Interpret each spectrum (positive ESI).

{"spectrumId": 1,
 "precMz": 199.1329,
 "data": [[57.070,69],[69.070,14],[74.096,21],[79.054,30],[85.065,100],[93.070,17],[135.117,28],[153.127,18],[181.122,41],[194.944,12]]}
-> Precursor loses H2O to 181.122, CH2O2 to 153.127, CH2O2 + H2O to 135.117. Ion C11H19O3+, likely [M+H]+ of C11H18O3; structure open.

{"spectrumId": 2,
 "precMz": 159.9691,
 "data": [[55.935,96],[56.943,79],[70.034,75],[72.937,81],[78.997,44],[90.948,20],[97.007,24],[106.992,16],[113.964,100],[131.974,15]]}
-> Likely inorganic or metal-containing ion.

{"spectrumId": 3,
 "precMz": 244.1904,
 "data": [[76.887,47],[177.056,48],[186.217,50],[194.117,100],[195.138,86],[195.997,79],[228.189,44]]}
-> Tentative composition C13H26NO3+. Some main peaks are unassigned, so the spectrum may be mixed.
